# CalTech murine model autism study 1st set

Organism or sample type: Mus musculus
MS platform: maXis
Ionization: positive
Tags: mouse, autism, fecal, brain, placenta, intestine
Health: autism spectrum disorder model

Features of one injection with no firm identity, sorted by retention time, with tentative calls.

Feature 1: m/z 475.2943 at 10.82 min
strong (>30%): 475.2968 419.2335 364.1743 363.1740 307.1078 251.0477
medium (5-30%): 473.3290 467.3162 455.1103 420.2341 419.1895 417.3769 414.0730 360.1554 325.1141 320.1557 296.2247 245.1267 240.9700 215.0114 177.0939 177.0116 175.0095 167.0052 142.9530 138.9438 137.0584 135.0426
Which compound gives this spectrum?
The ion is C28H44O4P+. A better scan would help confirm this.

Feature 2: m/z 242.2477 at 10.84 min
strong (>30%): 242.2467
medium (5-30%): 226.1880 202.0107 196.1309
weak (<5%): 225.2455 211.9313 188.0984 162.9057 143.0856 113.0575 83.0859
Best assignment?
Ion formula probably C15H32NO+. A better scan would help confirm this.

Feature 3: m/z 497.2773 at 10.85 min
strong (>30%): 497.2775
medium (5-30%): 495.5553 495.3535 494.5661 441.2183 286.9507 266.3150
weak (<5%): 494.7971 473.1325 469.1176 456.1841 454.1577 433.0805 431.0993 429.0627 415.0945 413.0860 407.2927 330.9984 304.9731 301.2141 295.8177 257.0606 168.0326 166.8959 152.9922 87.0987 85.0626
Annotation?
The ion is C28H43NaO4P+. This ion alone may not settle the call.

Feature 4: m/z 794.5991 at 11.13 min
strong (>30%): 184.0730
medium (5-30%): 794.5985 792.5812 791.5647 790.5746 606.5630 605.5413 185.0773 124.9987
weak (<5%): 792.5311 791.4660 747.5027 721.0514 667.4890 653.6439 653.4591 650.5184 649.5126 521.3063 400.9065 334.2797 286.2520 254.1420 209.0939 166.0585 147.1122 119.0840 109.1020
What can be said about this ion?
Ion C46H85NO7P+, likely [M+H]+ of C46H84NO7P; structure open. Likely class: Glycerophospholipids. A better scan would help confirm this. (p = 0.73)

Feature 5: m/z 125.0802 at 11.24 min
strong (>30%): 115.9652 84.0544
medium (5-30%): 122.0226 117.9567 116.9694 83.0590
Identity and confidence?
Likely inorganic or metal-containing ion. A better scan would help confirm this. (p = 0.62)

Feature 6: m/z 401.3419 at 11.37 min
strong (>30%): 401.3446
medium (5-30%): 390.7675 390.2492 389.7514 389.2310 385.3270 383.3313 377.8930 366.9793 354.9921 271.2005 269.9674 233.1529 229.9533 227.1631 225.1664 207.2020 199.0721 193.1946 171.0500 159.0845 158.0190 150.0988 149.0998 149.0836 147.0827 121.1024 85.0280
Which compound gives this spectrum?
Precursor loses H2O to 383.3313. No formula scored well. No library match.

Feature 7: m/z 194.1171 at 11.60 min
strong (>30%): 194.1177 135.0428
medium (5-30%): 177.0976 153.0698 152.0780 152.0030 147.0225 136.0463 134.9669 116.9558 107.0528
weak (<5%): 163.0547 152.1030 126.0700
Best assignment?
Precursor loses C3H9N to 135.0428. Ion formula probably C11H16NO2+.

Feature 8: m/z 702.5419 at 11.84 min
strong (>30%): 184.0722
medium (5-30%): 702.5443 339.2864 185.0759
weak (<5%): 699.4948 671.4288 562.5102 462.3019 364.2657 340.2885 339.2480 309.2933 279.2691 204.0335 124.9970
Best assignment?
The ion is C39H77NO7P+. A better scan would help confirm this. (p = 0.97)

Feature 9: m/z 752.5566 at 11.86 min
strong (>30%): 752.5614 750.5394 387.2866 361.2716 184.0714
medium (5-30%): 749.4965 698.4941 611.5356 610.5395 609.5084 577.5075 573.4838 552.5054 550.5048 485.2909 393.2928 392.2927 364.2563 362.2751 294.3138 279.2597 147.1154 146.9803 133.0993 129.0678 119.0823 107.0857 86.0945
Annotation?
Precursor loses C2H8NO4P to 611.5356. No formula scored well. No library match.

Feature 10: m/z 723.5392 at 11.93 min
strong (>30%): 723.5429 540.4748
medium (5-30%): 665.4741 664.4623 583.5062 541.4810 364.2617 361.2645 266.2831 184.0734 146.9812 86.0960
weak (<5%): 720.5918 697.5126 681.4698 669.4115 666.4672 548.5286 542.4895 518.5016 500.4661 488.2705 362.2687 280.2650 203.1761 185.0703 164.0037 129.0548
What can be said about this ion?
Precursor loses C3H9N to 664.4623. Candidate ion formulas, none certain: C39H77N2NaO6P+ 0.28. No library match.

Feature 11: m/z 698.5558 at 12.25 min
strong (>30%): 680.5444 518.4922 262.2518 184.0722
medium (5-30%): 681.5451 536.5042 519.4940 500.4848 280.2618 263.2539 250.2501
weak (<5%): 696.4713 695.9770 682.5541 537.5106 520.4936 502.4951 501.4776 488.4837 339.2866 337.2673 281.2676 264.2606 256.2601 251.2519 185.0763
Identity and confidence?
Precursor loses H2O to 680.5444, C6H10O5 to 536.5042, C6H12O6 to 518.4922. No formula scored well. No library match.

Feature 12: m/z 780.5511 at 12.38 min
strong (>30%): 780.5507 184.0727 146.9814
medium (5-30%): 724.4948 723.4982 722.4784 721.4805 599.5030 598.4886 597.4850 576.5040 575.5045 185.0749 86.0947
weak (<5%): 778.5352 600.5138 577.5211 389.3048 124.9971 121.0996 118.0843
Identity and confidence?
Ion formula probably C42H80NNaO8P+. Likely class: Glycerophospholipids. (p = 0.62)

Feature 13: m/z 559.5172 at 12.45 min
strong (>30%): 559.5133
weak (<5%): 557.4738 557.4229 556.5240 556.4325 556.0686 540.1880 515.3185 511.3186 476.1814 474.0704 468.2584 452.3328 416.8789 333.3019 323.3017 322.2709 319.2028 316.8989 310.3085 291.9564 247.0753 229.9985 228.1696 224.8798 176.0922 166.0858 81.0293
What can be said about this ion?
Ion formula probably C34H68N2NaO2+. This ion alone may not settle the call.

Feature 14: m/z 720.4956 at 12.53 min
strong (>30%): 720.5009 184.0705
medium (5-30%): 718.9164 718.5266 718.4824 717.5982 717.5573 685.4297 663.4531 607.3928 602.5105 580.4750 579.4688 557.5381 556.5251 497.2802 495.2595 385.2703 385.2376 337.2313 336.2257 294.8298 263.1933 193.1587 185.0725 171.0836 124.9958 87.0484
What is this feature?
Ion formula probably C41H71NO7P+. A better scan would help confirm this.

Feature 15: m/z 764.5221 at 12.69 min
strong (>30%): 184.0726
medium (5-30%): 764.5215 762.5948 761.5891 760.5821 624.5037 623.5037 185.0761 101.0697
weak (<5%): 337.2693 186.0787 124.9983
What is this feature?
Precursor loses C2H8NO4P to 623.5037. Ion formula probably C43H75NO8P+. Likely class: Glycerophospholipids. A better scan would help confirm this. (p = 0.81)

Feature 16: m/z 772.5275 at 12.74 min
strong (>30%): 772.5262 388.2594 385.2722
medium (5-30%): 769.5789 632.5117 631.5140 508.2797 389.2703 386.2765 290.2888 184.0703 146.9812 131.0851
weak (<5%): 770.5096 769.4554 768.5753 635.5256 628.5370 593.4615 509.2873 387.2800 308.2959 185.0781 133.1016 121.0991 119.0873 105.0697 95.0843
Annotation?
Ion formula probably C45H75NO7P+. Likely class: Glycerophospholipids. (p = 0.80)

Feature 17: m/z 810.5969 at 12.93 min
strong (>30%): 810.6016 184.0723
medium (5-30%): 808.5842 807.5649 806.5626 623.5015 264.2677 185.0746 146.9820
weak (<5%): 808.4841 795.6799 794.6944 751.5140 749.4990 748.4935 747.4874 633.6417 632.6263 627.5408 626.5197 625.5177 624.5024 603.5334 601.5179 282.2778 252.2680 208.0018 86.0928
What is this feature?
Ion C46H85NO8P+, likely [M+H]+ of C46H84NO8P; structure open. Likely class: Glycerophospholipids. (p = 0.89)

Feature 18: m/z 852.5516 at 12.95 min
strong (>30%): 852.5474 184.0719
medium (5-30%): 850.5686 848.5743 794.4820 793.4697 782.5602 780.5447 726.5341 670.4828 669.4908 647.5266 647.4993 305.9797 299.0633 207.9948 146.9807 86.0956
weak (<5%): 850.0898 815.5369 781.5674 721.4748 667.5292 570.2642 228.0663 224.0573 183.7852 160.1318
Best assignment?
Probably PC 42:10;O, C50H80NO9P, as [M+H-H2O]+. (p = 0.74)

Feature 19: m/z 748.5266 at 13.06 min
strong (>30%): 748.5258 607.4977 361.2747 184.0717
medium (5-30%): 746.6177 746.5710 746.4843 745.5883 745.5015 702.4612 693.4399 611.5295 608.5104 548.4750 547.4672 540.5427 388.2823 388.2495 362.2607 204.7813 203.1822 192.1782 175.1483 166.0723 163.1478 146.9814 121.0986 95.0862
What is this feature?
Tentatively the lipid PE O-38:7 (C43H74NO7P, [M+H]+). (p = 0.58)
